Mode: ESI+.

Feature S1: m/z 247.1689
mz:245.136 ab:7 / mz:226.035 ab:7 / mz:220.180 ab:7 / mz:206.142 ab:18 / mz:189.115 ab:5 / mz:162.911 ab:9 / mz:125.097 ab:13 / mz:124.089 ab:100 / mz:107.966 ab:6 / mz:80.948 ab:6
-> Ion formula C12H19N6+; adduct and structure open. This scan alone may not settle the call. Much of the strong signal is not assigned to this ion. RT 469 s.

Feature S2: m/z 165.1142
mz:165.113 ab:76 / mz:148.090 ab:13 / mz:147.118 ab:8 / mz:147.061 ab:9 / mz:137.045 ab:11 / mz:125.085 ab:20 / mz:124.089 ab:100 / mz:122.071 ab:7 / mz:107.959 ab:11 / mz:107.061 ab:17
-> Best ion formula, uncertain: C8H13N4+. This scan alone may not settle the call. Much of the strong signal is not assigned to this ion. RT 468 s.

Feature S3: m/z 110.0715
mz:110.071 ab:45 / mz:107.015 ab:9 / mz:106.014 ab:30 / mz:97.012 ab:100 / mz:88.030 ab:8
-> Ion C5H8N3+, likely [M+H]+ of C5H7N3; structure open. Much of the strong signal is not assigned to this ion. RT 466 s.

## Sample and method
Source: Homo sapiens
MS platform: impact
Study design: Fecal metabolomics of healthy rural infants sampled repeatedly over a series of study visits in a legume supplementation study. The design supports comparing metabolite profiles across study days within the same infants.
Sample: extract: ethanol-water (9:1); time: day 6; clinical group: healthy; method: C18 reverse phase, ESI positive, Maxis Impact HD; material: feces
Project: Malawi Legume Study
